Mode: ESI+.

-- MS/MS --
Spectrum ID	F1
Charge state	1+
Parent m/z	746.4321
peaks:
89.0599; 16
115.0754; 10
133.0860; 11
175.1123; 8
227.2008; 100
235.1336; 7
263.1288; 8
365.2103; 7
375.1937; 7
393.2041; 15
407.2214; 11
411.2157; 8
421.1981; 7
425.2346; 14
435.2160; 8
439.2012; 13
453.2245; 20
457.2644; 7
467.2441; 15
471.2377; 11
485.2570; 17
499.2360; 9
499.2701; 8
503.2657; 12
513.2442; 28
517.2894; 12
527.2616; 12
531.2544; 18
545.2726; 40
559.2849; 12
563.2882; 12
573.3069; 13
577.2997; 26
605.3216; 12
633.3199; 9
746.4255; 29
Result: Small ions: 133.0860 C6H13O3+, 115.0754 C6H11O2+, 89.0599 C4H9O2+. No confident formula. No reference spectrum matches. Observed at 644 s.

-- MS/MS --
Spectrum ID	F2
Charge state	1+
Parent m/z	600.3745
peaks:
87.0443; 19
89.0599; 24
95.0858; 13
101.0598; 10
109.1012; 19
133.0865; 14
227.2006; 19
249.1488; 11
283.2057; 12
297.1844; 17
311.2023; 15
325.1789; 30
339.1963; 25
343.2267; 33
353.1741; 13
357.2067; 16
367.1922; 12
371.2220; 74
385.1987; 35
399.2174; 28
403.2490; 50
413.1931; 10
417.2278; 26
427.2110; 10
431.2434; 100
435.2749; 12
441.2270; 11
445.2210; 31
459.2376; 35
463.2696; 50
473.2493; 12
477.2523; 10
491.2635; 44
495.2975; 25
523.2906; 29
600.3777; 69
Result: Best ion formula, uncertain: C31H54NO10+. The call may need more than this one scan. Much of the strong signal is not assigned to this ion. Observed at 644 s.

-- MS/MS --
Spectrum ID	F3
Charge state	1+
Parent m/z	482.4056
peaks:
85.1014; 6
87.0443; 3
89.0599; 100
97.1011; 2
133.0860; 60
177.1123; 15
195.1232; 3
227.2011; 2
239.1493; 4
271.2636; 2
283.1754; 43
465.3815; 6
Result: Assigned ions: 283.1754 C12H27O7+, 85.1014 C6H13+. C25H56NO7+; most likely C25H52O7 as [M+NH4]+. No structure assigned. Class: Organooxygen compounds. Observed at 673 s.
Candidates for C25H52O7 [M+NH4]+, with the chance of each: CCCCCCCCCCCCCOCCOCCOCCOCCOCCOCCO 27%; CCCCCCCCCCCC(C)OCCOCCOCCOCCOCCOCCO (in silico) 8%; none of these 65%

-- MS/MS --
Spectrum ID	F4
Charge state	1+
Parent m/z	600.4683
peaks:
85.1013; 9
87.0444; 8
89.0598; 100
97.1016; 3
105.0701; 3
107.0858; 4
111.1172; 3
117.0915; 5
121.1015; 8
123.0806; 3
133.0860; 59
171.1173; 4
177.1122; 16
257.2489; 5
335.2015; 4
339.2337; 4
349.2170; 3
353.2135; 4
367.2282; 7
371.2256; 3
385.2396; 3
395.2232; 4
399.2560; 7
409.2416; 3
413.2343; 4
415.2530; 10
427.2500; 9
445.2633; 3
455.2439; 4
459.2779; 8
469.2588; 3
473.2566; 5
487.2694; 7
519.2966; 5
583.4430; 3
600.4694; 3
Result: Main product ions: 415.2530 C18H39O10+, 177.1122 C8H17O4+, 133.0860 C6H13O3+, 89.0598 C4H9O2+. [M+NH4]+ of C30H62O10; a weak lead is Polidocanol, CCCCCCCCCCCCOCCOCCOCCOCCOCCOCCOCCOCCOCCO or something close to it. Class: Organooxygen compounds. Observed at 657 s.
Candidates for C30H62O10 [M+NH4]+, with the chance of each: Polidocanol, CCCCCCCCCCCCOCCOCCOCCOCCOCCOCCOCCOCCOCCO 58%; none of these 42%

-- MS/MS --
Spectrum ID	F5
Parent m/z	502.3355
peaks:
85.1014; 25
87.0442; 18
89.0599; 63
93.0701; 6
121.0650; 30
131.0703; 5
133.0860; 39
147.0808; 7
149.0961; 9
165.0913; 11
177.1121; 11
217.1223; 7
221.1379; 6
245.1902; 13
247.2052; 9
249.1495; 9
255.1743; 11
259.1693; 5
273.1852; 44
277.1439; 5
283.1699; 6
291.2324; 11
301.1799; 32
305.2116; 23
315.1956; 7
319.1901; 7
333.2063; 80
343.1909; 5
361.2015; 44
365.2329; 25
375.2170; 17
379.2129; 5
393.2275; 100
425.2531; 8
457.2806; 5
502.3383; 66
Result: Small ions: 165.0913 C10H13O2+, 149.0961 C10H13O+, 133.0860 C6H13O3+, 121.0650 C8H9O+, 93.0701 C7H9+, 89.0599 C4H9O2+, 87.0442 C4H7O2+, 85.1014 C6H13+. No confident formula. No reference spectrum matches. Observed at 637 s.

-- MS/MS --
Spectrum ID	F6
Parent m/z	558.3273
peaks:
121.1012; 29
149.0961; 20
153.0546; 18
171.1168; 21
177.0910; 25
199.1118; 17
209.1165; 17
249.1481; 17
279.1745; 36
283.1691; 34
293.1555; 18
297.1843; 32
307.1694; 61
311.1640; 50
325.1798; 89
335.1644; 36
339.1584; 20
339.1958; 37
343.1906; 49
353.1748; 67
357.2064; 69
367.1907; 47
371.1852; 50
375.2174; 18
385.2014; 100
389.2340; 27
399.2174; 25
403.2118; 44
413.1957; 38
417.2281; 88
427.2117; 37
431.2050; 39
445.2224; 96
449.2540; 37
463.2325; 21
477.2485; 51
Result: Small ions: 171.1168 C13H15+, 153.0546 C8H9O3+, 149.0961 C10H13O+, 121.1012 C9H13+. No confident formula. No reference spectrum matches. Observed at 639 s.

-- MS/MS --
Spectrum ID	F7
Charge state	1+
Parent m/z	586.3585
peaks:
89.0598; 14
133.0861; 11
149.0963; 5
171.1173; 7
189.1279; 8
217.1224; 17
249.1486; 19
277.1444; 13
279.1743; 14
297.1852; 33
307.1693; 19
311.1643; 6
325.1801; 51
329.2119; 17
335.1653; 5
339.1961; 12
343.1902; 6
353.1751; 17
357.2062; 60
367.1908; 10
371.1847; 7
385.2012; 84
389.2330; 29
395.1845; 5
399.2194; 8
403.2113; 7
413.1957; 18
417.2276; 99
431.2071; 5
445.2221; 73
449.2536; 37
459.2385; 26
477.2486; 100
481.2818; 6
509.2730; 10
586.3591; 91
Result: Best ion formula, uncertain: C30H52NO10+. A better scan would help confirm this. Much of the strong signal is not assigned to this ion. Observed at 635 s.

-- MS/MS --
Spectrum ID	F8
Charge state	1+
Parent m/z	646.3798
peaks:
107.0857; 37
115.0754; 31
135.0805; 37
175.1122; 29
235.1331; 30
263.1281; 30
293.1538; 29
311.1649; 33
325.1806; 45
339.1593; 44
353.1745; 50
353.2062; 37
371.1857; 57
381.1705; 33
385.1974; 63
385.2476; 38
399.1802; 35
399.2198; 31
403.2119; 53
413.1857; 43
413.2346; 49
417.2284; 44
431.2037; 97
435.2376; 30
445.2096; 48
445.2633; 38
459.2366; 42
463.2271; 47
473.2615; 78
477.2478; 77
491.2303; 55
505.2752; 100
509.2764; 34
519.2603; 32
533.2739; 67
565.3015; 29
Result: Best ion formula, uncertain: C32H56NO12+. A better scan would help confirm this. Observed at 639 s.

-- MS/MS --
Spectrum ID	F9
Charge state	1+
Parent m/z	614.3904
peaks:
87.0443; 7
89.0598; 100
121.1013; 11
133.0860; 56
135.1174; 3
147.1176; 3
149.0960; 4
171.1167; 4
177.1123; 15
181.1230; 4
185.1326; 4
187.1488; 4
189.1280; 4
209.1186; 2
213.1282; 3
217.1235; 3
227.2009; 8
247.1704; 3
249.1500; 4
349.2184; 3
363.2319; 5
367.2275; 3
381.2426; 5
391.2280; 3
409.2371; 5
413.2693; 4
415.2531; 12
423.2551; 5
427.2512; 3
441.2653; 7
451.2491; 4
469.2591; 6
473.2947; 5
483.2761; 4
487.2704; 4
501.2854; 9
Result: Fragments: 177.1123 C8H17O4+, 133.0860 C6H13O3+, 89.0598 C4H9O2+. Best ion formula, uncertain: C32H56NO10+. Observed at 664 s.

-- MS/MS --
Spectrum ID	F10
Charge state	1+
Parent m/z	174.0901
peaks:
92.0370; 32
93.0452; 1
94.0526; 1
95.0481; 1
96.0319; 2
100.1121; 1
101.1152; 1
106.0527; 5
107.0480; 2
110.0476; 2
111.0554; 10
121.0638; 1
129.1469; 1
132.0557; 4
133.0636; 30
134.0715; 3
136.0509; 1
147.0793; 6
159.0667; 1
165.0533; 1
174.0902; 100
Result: Losses from the precursor: HCN to 147.0793. Small ions: 134.0715 C7H8N3+, 132.0557 C7H6N3+. No confident formula. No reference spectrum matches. Observed at 662 s.

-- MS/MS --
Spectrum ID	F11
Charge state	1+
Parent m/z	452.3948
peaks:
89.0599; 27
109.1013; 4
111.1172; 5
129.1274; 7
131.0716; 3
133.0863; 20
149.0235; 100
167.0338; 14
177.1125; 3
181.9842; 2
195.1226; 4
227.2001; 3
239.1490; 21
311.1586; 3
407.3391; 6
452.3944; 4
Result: Assigned ions: 239.1490 C10H23O6+, 195.1226 C8H19O5+, 129.1274 C8H17O+, 111.1172 C8H15+. C24H54NO6+; most likely C24H50O6 as [M+NH4]+. No structure assigned. Observed at 661 s.

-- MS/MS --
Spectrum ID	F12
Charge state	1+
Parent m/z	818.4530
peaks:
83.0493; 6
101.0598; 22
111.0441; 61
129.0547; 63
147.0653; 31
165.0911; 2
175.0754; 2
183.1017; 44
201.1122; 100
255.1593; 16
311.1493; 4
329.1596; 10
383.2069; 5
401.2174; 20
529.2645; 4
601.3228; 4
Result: Fragment formulas: 201.1122 C10H17O4+, 129.0547 C6H9O3+, 111.0441 C6H7O2+. Tentatively O=C1CCCCC(=O)OCCCCOC(=O)CCCCC(=O)OCCCCOC(=O)CCCCC(=O)OCCCCOC(=O)CCCCC(=O)OCCCCO1 (C40H64O16, [M+NH4]+). Observed at 637 s.
Candidates for C40H64O16 [M+NH4]+, with the chance of each: O=C1CCCCC(=O)OCCCCOC(=O)CCCCC(=O)OCCCCOC(=O)CCCCC(=O)OCCCCOC(=O)CCCCC(=O)OCCCCO1 61%; none of these 39%

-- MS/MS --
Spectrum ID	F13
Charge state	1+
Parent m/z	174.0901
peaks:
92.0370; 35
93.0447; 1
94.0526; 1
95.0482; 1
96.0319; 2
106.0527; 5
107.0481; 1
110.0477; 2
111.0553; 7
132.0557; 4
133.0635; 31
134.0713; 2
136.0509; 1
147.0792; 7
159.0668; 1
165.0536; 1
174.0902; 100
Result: Losses from the precursor: HCN to 147.0792. Small ions: 134.0713 C7H8N3+, 132.0557 C7H6N3+. No confident formula. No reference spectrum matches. Observed at 672 s.

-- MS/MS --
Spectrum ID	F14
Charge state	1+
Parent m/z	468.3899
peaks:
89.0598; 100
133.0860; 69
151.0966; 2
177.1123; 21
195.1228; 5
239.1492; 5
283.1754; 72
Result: Fragment formulas: 283.1754 C12H27O7+, 239.1492 C10H23O6+, 195.1228 C8H19O5+. C24H54NO7+; most likely C24H50O7 as [M+NH4]+. No structure assigned. Class: Organooxygen compounds. Observed at 655 s.
Candidates for C24H50O7 [M+NH4]+, with the chance of each: Hexaethylene glycol monododecyl ether, CCCCCCCCCCCCOCCOCCOCCOCCOCCOCCO 38%; CCCCCCCCCCC(C)OCCOCCOCCOCCOCCOCCO (in silico) 5%; none of these 57%

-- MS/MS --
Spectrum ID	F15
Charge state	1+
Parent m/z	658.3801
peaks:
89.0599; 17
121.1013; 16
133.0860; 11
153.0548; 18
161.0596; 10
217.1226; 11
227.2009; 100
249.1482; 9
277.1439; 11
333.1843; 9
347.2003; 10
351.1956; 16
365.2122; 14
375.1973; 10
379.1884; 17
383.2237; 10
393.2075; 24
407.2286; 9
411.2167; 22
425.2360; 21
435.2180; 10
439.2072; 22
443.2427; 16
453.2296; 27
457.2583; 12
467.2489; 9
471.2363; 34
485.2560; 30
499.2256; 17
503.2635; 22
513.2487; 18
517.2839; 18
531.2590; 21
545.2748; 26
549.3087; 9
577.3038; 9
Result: Small ions: 153.0548 C8H9O3+, 133.0860 C6H13O3+, 121.1013 C9H13+, 89.0599 C4H9O2+. No confident formula. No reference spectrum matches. Observed at 649 s.

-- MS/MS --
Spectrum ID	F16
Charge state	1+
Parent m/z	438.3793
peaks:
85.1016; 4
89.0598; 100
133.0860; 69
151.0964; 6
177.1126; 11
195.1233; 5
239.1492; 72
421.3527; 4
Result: Peaks explained: 239.1492 C10H23O6+, 195.1233 C8H19O5+, 151.0964 C6H15O4+. C23H52NO6+; most likely C23H48O6 as [M+NH4]+. No structure assigned. Class: Organooxygen compounds. Observed at 674 s.
Candidates for C23H48O6 [M+NH4]+, with the chance of each: 2-[2-[2-[2-(2-tridecoxyethoxy)ethoxy]ethoxy]ethoxy]ethanol, CCCCCCCCCCCCCOCCOCCOCCOCCOCCO 20%; CCCCCCCCCCCC(C)OCCOCCOCCOCCOCCO (in silico) 11%; none of these 69%

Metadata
Source given for the study: environmental samples
Acquired on: Q Exactive
Study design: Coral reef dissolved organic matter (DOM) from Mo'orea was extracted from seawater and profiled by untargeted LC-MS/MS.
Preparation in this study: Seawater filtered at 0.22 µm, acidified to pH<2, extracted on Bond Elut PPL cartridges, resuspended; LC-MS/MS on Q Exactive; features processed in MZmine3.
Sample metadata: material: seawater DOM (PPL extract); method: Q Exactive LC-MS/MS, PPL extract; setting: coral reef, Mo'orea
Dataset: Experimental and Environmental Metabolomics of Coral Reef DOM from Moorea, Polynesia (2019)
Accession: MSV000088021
